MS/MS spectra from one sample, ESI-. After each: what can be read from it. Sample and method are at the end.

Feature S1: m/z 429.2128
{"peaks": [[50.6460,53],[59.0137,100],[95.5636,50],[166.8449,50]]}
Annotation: Best ion formula, uncertain: C21H33O9-. Another ion of the same compound would help confirm this. Some main peaks are unassigned, so the spectrum may be mixed. The spectrum may be mixed. RT 37 s. Collision energy 30.

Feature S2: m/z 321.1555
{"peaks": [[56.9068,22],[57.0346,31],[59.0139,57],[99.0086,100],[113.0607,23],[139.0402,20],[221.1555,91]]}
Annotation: Composition C14H25O8-; not identified further. A better scan would help confirm this. Estimated probability 0.90. The spectrum may be mixed. RT 69 s. Collision energy 30.
Fragment ions: 57.0346 = C3H5O-; 59.0139 = C2H3O2-; 99.0086 = C4H3O3-; 113.0607 = C6H9O2-; 139.0402 = C7H7O3-

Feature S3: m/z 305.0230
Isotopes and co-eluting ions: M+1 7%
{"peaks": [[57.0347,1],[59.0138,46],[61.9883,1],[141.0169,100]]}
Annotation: Likely salt cluster ion: C8H12O8Na3-. Estimated probability 0.97. RT 44 s. Collision energy 30.

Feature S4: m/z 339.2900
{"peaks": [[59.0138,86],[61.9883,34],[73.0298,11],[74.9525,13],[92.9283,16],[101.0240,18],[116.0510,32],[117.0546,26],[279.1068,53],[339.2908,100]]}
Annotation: Best ion formula, uncertain: C21H39O3-. A better scan would help confirm this. The spectrum may be mixed. RT 42 s. Collision energy 30.

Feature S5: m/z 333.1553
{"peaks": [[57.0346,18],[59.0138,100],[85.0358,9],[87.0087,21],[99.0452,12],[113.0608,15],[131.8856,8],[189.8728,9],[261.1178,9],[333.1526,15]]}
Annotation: Composition C15H25O8-; not identified further. A better scan would help confirm this. Estimated probability 0.96. The spectrum may be mixed. RT 69 s. Collision energy 30.
Fragment ions: 57.0346 = C3H5O-; 59.0138 = C2H3O2-; 87.0087 = C3H3O3-; 99.0452 = C5H7O2-; 113.0608 = C6H9O2-; 333.1526 = C15H25O8- precursor

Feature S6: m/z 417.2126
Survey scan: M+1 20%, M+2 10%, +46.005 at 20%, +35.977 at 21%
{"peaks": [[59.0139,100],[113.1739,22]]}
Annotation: Best ion formula, uncertain: C20H33O9-. A better scan would help confirm this. Estimated probability 0.88. RT 39 s. Collision energy 30.
Fragment ions: 59.0139 = C2H3O2-

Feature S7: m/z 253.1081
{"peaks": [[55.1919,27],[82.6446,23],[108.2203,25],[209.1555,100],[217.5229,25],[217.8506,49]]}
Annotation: Best ion formula, uncertain: C13H17O5-. Another ion of the same compound would help confirm this. Some main peaks are unassigned, so the spectrum may be mixed. The spectrum may be mixed. RT 37 s. Collision energy 30.

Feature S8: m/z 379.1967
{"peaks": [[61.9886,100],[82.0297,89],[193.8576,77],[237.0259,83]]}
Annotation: Best ion formula, uncertain: C17H31O9-. Another ion of the same compound would help confirm this. Some main peaks are unassigned, so the spectrum may be mixed. The spectrum may be mixed. RT 37 s. Collision energy 30.

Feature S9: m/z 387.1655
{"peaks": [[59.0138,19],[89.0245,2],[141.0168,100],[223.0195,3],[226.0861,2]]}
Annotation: Best ion formula, uncertain: C18H27O9-. A better scan would help confirm this. Some main peaks are unassigned, so the spectrum may be mixed. The spectrum may be mixed. RT 44 s. Collision energy 30.

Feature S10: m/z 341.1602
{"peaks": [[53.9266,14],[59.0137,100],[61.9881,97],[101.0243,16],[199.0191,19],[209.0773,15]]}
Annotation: Best ion formula, uncertain: C17H25O7-. Some main peaks are unassigned, so the spectrum may be mixed. The spectrum may be mixed. RT 44 s. Collision energy 30.

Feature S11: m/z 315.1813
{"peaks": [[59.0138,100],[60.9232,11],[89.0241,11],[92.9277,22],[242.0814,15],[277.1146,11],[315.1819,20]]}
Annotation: Composition C16H27O6-; not identified further. A better scan would help confirm this. Estimated probability 0.97. The spectrum may be mixed. RT 43 s. Collision energy 30.
Fragment ions: 59.0138 = C2H3O2-; 89.0241 = C3H5O3-; 315.1819 = C16H27O6- precursor

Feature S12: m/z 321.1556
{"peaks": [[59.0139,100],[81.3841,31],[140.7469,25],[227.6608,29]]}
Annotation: Composition C14H25O8-; not identified further. A better scan would help confirm this. Estimated probability 0.95. The spectrum may be mixed. RT 61 s. Collision energy 30.
Fragment ions: 59.0139 = C2H3O2-

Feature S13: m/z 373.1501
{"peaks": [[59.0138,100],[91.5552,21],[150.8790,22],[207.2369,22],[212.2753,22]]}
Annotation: Best ion formula, uncertain: C17H25O9-. Estimated probability 0.87. The spectrum may be mixed. RT 38 s. Collision energy 30.
Fragment ions: 59.0138 = C2H3O2-

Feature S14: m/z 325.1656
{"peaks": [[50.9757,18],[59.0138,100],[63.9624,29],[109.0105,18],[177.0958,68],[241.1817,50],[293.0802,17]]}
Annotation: Best ion formula, uncertain: C17H25O6-. Estimated probability 0.59. The spectrum may be mixed. RT 69 s. Collision energy 30.
Fragment ions: 59.0138 = C2H3O2-; 241.1817 = C14H25O3-

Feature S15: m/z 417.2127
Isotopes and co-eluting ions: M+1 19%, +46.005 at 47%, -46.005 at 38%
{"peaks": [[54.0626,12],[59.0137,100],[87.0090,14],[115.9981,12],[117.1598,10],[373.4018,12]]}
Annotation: Best ion formula, uncertain: C20H33O9-. Estimated probability 0.65. RT 60 s. Collision energy 30.
Fragment ions: 59.0137 = C2H3O2-; 87.0090 = C3H3O3-

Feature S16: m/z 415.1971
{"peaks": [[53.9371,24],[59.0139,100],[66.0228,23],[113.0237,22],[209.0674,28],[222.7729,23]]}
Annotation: Composition C20H31O9-; not identified further. A better scan would help confirm this. Estimated probability 0.94. The spectrum may be mixed. RT 37 s. Collision energy 30.
Fragment ions: 59.0139 = C2H3O2-; 113.0237 = C5H5O3-; 209.0674 = C7H13O7-

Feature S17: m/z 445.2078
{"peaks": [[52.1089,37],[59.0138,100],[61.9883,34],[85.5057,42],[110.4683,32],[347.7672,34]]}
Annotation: Best ion formula, uncertain: C21H33O10-. A better scan would help confirm this. Some main peaks are unassigned, so the spectrum may be mixed. The spectrum may be mixed. RT 37 s. Collision energy 30.

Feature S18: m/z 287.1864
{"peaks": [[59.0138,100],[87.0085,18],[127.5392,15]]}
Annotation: Best ion formula, uncertain: C15H27O5-. Estimated probability 0.65. The spectrum may be mixed. RT 37 s. Collision energy 30.
Fragment ions: 59.0138 = C2H3O2-; 87.0085 = C3H3O3-

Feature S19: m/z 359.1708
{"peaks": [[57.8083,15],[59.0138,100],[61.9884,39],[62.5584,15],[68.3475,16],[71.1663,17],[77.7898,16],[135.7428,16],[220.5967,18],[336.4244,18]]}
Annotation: Best ion formula, uncertain: C17H27O8-. A better scan would help confirm this. Some main peaks are unassigned, so the spectrum may be mixed. The spectrum may be mixed. RT 39 s. Collision energy 30.

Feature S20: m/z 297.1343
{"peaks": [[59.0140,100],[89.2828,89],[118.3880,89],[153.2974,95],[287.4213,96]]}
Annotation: Best ion formula, uncertain: C15H21O6-. A better scan would help confirm this. The spectrum may be mixed. RT 36 s. Collision energy 30.

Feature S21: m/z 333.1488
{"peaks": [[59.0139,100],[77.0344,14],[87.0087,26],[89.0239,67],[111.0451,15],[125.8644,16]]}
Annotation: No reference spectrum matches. Formula: undetermined. The spectrum may be mixed. RT 49 s. Collision energy 30.

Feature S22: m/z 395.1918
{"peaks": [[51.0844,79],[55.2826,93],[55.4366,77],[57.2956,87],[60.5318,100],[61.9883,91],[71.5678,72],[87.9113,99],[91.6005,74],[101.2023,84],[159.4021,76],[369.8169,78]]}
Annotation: Best ion formula, uncertain: C17H31O10-. Another ion of the same compound would help confirm this. Some main peaks are unassigned, so the spectrum may be mixed. The spectrum may be mixed. RT 36 s. Collision energy 30.

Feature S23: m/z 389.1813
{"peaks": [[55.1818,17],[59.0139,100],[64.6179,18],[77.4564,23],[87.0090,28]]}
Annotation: Composition C18H29O9-; not identified further. Estimated probability 0.98. The spectrum may be mixed. RT 39 s. Collision energy 30.
Fragment ions: 59.0139 = C2H3O2-; 87.0090 = C3H3O3-

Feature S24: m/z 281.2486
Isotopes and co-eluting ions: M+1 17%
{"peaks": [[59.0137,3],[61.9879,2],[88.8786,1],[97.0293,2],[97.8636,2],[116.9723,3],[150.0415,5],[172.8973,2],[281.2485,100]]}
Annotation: Best ion formula, uncertain: C18H33O2-. Another ion of the same compound would help confirm this. RT 42 s. Collision energy 30.

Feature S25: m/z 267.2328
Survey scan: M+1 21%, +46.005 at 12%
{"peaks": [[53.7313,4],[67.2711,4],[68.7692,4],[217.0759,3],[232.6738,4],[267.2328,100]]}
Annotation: Composition C17H31O2-; not identified further. A better scan would help confirm this. RT 37 s. Collision energy 30.

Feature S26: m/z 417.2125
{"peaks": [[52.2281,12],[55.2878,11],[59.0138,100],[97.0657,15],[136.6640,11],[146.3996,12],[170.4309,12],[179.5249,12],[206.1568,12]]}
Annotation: Best ion formula, uncertain: C20H33O9-. Estimated probability 0.88. The spectrum may be mixed. RT 66 s. Collision energy 30.
Fragment ions: 59.0138 = C2H3O2-; 97.0657 = C6H9O-

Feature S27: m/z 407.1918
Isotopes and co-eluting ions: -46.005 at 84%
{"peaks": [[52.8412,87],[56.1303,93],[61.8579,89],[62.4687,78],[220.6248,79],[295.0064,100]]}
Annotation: Best ion formula, uncertain: C18H31O10-. A better scan would help confirm this. Some main peaks are unassigned, so the spectrum may be mixed. RT 62 s. Collision energy 30.

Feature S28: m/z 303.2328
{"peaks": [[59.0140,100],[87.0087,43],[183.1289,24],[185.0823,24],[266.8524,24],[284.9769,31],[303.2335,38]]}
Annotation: Composition C20H31O2-; not identified further. A better scan would help confirm this. Some main peaks are unassigned, so the spectrum may be mixed. The spectrum may be mixed. RT 37 s. Collision energy 30.

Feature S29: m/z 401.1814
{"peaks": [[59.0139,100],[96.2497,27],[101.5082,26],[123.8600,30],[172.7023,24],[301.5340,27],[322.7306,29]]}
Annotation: Best ion formula, uncertain: C19H29O9-. Some main peaks are unassigned, so the spectrum may be mixed. The spectrum may be mixed. RT 37 s. Collision energy 30.

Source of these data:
Sample origin: Caenorhabditis elegans
MS platform: Thermo Orbitrap ID-X Tribrid
Preparation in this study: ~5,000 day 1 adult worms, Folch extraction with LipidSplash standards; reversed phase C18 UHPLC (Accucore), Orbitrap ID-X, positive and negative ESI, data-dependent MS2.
Sample: material: whole worms (day 1 adults); time: day 1 adult; method: negative mode lipidomics, C18; genotype: osm-8(dr170) ptr-23(dr180) double mutant; medium: NGM plates with OP50, 51 mM NaCl
Project: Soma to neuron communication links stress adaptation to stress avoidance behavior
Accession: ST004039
